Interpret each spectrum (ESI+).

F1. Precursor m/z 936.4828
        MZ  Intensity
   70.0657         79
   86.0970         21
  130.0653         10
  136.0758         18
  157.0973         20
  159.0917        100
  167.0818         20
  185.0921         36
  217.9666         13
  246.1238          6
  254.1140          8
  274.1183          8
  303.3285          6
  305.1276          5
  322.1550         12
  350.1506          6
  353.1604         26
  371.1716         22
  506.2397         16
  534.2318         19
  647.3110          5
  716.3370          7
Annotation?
Ion formula probably C46H66N9O12+. (p = 0.55). RT 6.1 min.
Annotated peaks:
70.0657 C4H8N+
86.0970 C5H12N+
130.0653 C9H8N+
136.0758 C8H10NO+
157.0973 C7H13N2O2+
159.0917 C10H11N2+
167.0818 C8H11N2O2+
185.0921 C8H13N2O3+
246.1238 C13H16N3O2+
254.1140 C11H16N3O4+
350.1506 C20H20N3O3+
353.1604 C18H25O7+

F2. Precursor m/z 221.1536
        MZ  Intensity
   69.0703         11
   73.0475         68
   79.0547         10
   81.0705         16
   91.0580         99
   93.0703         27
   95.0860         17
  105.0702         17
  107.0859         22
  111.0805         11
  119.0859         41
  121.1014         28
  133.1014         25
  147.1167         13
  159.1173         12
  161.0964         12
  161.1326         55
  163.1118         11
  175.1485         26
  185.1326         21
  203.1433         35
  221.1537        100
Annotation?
Ion formula C14H21O2+; adduct and structure open. (p = 1.00). RT 6.5 min.
Annotated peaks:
69.0703 C5H9+
79.0547 C6H7+
81.0705 C6H9+
93.0703 C7H9+
95.0860 C7H11+
105.0702 C8H9+
107.0859 C8H11+
111.0805 C7H11O+
119.0859 C9H11+
121.1014 C9H13+
133.1014 C10H13+ (loss of C4H8O2)
147.1167 C11H15+ (loss of C3H6O2)
159.1173 C12H15+ (loss of C2H6O2)
161.0964 C11H13O+ (loss of C3H8O)
161.1326 C12H17+ (loss of C2H4O2)
163.1118 C11H15O+ (loss of C3H6O)
175.1485 C13H19+ (loss of CH2O2)
185.1326 C14H17+ (loss of 2 H2O)
203.1433 C14H19O+ (loss of H2O)
221.1537 C14H21O2+ precursor

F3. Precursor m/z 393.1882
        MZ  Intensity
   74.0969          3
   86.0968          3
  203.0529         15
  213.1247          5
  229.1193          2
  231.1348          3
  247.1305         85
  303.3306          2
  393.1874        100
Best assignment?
Ion formula probably C19H30NaO7+. (p = 0.76). RT 6.5 min.
Annotated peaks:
203.0529 C6H12NaO6+
213.1247 C13H18NaO+
247.1305 C13H20NaO3+
393.1874 C19H30NaO7+ precursor

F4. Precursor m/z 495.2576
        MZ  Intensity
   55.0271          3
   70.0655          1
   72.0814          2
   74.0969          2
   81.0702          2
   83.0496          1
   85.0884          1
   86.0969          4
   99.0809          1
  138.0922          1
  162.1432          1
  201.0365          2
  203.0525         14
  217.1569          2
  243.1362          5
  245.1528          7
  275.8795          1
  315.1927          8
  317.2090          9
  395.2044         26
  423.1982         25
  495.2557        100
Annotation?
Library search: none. No formula scored well. By mass alone: 138.0922 C8H12NO+, 99.0809 C6H11O+, 86.0969 C5H12N+, 83.0496 C5H7O+, 81.0702 C6H9+, 74.0969 C4H12N+, 72.0814 C4H10N+. RT 6.5 min.

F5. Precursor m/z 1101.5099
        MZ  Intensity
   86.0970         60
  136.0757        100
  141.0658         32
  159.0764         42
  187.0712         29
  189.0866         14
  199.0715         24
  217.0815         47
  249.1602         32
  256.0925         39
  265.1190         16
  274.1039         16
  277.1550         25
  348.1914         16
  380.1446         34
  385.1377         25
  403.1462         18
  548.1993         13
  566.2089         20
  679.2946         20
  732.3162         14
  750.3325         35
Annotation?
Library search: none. No formula scored well. By mass alone: 159.0764 C6H11N2O3+, 141.0658 C6H9N2O2+, 136.0757 C8H10NO+, 86.0970 C5H12N+. Possible markers: 136.0757 (tyrosine immonium), 86.0970 (leucine or isoleucine immonium). RT 6.4 min.

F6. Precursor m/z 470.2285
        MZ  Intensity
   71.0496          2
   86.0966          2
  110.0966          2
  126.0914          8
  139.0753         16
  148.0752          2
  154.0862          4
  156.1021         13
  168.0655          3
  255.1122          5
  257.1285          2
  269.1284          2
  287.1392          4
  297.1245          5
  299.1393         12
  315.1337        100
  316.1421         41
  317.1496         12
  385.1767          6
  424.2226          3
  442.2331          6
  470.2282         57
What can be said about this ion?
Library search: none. No formula scored well. By mass alone: 156.1021 C8H14NO2+, 126.0914 C7H12NO+. RT 6.4 min.

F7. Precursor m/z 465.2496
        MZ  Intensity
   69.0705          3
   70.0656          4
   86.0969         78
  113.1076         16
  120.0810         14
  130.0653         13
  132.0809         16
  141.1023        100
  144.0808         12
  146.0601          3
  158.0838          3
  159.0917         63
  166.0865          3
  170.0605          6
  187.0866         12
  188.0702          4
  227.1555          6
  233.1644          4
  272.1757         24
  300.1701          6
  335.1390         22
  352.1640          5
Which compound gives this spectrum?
Tentatively CCC(C)C(N)C(=O)NC(Cc1c[nH]c2ccccc12)C(=O)NC(Cc1ccccc1)C(=O)O or a related isomer (C26H32N4O4, [M+H]+). (p = 0.53). RT 6.3 min.
Annotated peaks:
70.0656 C4H8N+
86.0969 C5H12N+
113.1076 C6H13N2+
120.0810 C8H10N+
130.0653 C9H8N+
132.0809 C9H10N+
141.1023 C7H13N2O+
144.0808 C10H10N+
159.0917 C10H11N2+
170.0605 C11H8NO+
187.0866 C11H11N2O+
227.1555 C15H19N2+
272.1757 C16H22N3O+
335.1390 C20H19N2O3+
Chance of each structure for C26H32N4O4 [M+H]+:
CCC(C)C(N)C(=O)NC(Cc1c[nH]c2ccccc12)C(=O)NC(Cc1ccccc1)C(=O)O: 53%
CC(C)CC(N)C(=O)NC(Cc1c[nH]c2ccccc12)C(=O)NC(Cc1ccccc1)C(=O)O: 4%
none of these: 43%

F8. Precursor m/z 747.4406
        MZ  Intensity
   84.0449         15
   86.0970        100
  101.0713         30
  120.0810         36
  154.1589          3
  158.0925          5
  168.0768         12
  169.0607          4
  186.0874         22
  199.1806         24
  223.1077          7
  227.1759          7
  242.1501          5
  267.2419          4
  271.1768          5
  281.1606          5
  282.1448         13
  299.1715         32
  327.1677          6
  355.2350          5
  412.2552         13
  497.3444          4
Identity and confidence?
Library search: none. No formula scored well. By mass alone: 168.0768 C7H10N3O2+, 158.0925 C6H12N3O2+, 120.0810 C8H10N+, 101.0713 C4H9N2O+, 86.0970 C5H12N+, 84.0449 C4H6NO+. Possible markers: 120.0810 (phenylalanine immonium), 86.0970 (leucine or isoleucine immonium), 84.0449 (glutamate or glutamine fragment). RT 6.1 min.

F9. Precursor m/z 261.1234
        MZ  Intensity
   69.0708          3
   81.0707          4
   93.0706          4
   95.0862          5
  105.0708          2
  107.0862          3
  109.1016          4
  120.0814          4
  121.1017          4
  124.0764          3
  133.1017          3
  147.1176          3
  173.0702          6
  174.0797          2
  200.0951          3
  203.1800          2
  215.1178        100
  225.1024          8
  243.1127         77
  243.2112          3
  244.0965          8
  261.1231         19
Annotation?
Likely formula C14H16N2O3 ([M+H]+, ion C14H17N2O3+). (p = 0.88). RT 6.2 min.
Annotated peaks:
95.0862 C7H11+
121.1017 C9H13+
215.1178 C13H15N2O+ (loss of CH2O2)
225.1024 C14H13N2O+ (loss of 2 H2O)
243.1127 C14H15N2O2+ (loss of H2O)
261.1231 C14H17N2O3+ precursor

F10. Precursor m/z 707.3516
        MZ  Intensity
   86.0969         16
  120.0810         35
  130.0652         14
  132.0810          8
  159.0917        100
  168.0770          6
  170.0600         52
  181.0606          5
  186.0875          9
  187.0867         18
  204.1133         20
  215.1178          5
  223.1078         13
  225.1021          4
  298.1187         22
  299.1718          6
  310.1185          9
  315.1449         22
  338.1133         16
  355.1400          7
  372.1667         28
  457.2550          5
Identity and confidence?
Ion formula probably C35H47N8O8+. (p = 0.53). RT 6.1 min.
Annotated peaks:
86.0969 C5H12N+
120.0810 C8H10N+
130.0652 C9H8N+
132.0810 C9H10N+
159.0917 C10H11N2+
168.0770 C7H10N3O2+
170.0600 C11H8NO+
181.0606 C8H9N2O3+
186.0875 C7H12N3O3+
187.0867 C11H11N2O+
204.1133 C11H14N3O+
215.1178 C13H15N2O+
223.1078 C11H15N2O3+
225.1021 C14H13N2O+
298.1187 C16H16N3O3+
315.1449 C15H23O7+
338.1133 C16H14N6O3+•
355.1400 C17H23O8+

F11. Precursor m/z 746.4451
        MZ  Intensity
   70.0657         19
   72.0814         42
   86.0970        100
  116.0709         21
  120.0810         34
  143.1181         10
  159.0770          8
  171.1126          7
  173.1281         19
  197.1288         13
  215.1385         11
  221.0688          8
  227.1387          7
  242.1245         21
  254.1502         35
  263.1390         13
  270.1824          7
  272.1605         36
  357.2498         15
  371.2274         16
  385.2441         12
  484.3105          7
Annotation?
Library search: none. No formula scored well. By mass alone: 159.0770 C6H11N2O3+, 143.1181 C7H15N2O+, 120.0810 C8H10N+, 116.0709 C5H10NO2+, 86.0970 C5H12N+, 72.0814 C4H10N+, 70.0657 C4H8N+. Possible markers: 120.0810 (phenylalanine immonium), 86.0970 (leucine or isoleucine immonium), 70.0657 (proline immonium). RT 6.4 min.

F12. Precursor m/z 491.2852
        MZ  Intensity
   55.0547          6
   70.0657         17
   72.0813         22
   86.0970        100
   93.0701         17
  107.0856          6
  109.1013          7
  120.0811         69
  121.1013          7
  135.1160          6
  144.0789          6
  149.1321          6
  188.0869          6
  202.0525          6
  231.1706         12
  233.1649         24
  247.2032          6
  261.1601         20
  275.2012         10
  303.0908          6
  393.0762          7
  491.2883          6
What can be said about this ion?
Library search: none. No formula scored well. By mass alone: 121.1013 C9H13+, 120.0811 C8H10N+, 109.1013 C8H13+, 107.0856 C8H11+, 93.0701 C7H9+, 86.0970 C5H12N+, 72.0813 C4H10N+, 70.0657 C4H8N+, 55.0547 C4H7+. Possible markers: 120.0811 (phenylalanine immonium), 86.0970 (leucine or isoleucine immonium), 70.0657 (proline immonium). RT 6.2 min.

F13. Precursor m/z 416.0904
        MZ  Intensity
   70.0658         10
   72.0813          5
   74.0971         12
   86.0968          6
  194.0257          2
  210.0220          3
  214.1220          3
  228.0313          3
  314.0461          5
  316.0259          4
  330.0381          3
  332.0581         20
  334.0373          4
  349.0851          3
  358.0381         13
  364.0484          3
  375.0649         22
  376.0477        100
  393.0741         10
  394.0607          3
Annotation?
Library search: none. No formula scored well. By mass alone: 86.0968 C5H12N+, 70.0658 C4H8N+. RT 6.3 min.

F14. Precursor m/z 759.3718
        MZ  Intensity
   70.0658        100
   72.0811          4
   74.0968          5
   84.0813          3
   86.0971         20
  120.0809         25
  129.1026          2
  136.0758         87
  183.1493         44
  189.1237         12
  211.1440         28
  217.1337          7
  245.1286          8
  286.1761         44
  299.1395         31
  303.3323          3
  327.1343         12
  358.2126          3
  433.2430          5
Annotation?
Ion formula probably C40H51N6O9+. (p = 0.55). RT 6.2 min.
Annotated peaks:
70.0658 C4H8N+
72.0811 C4H10N+
74.0968 C4H12N+
86.0971 C5H12N+
120.0809 C8H10N+
136.0758 C8H10NO+
183.1493 C10H19N2O+
189.1237 C8H17N2O3+
211.1440 C11H19N2O2+
217.1337 C13H17N2O+
245.1286 C14H17N2O2+
286.1761 C13H24N3O4+
299.1395 C17H19N2O3+
327.1343 C18H19N2O4+

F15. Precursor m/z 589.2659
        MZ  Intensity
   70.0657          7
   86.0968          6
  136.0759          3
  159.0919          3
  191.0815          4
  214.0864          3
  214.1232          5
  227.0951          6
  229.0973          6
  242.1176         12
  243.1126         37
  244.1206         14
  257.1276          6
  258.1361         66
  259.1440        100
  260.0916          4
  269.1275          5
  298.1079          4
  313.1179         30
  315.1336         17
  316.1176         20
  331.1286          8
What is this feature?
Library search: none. No formula scored well. By mass alone: 86.0968 C5H12N+, 70.0657 C4H8N+. RT 6.1 min.

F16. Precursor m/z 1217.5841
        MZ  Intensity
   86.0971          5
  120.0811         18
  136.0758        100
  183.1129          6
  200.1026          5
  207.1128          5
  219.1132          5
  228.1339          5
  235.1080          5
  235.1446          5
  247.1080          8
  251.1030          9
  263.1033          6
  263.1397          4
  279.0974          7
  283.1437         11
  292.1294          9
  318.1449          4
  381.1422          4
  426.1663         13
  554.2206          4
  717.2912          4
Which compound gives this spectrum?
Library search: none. No formula scored well. By mass alone: 136.0758 C8H10NO+, 120.0811 C8H10N+. Possible markers: 136.0758 (tyrosine immonium), 120.0811 (phenylalanine immonium). RT 6.4 min.

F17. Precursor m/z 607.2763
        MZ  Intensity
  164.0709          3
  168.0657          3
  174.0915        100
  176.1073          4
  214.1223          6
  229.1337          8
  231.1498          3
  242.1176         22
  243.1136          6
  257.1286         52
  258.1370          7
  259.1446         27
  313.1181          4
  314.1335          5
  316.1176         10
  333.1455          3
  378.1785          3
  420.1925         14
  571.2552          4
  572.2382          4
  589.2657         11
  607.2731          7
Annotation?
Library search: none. Ranked ion formulas (unconfirmed): C32H39N4O8+ 0.30. By mass alone: 174.0915 C11H12NO+. RT 6.3 min.

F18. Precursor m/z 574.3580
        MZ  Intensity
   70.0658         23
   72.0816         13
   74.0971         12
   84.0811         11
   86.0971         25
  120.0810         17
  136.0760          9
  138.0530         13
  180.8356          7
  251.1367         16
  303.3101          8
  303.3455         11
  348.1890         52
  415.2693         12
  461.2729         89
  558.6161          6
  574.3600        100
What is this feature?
Likely formula C28H49N5O6 ([M+Na]+, ion C28H49N5NaO6+). This ion alone may not settle the call. (p = 0.92). RT 6.1 min.
Annotated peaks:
70.0658 C4H8N+
72.0816 C4H10N+
74.0971 C4H12N+
84.0811 C5H10N+
86.0971 C5H12N+
120.0810 C8H10N+
136.0760 C8H10NO+
138.0530 C5H9NNaO2+
251.1367 C11H20N2NaO3+
348.1890 C13H26N5O6+
415.2693 C21H36N4NaO3+
574.3600 C28H49N5NaO6+ precursor

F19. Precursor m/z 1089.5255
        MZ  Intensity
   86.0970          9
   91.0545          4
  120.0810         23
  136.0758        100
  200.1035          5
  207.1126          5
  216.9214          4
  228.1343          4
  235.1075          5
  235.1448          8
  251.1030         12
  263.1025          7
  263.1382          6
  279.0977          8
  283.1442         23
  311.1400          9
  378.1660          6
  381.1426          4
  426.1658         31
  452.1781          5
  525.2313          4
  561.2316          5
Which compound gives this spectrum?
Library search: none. No formula scored well. By mass alone: 136.0758 C8H10NO+, 120.0810 C8H10N+, 86.0970 C5H12N+. Possible markers: 136.0758 (tyrosine immonium), 120.0810 (phenylalanine immonium). RT 6.1 min.

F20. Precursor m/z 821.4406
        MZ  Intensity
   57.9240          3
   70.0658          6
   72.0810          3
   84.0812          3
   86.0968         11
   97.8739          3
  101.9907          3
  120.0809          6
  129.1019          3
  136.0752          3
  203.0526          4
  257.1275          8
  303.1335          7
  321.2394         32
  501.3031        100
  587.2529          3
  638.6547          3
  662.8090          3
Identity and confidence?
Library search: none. No formula scored well. By mass alone: 120.0809 C8H10N+, 86.0968 C5H12N+, 70.0658 C4H8N+. RT 6.3 min.

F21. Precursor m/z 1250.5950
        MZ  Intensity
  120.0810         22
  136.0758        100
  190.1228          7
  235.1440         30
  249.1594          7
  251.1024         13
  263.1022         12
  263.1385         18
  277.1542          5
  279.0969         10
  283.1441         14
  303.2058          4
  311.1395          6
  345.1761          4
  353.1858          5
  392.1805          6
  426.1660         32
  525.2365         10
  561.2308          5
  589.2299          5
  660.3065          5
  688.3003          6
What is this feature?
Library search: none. No formula scored well. By mass alone: 136.0758 C8H10NO+, 120.0810 C8H10N+. Possible markers: 136.0758 (tyrosine immonium), 120.0810 (phenylalanine immonium). RT 6.2 min.

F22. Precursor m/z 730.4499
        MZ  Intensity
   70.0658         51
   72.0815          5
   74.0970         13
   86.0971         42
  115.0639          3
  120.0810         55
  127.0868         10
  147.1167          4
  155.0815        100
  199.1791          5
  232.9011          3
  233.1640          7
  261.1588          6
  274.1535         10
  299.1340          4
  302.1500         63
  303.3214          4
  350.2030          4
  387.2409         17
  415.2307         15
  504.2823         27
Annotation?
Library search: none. No formula scored well. By mass alone: 155.0815 C7H11N2O2+, 127.0868 C6H11N2O+, 120.0810 C8H10N+, 86.0971 C5H12N+, 74.0970 C4H12N+. Possible markers: 120.0810 (phenylalanine immonium), 86.0971 (leucine or isoleucine immonium). RT 6.4 min.

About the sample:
Species: Chlorogloeopsis fritschii PCC 6912
Instrument: Q Exactive HF
Material: culture supernatant
Setting: shaking flask culture
Extract: solid phase extraction
Data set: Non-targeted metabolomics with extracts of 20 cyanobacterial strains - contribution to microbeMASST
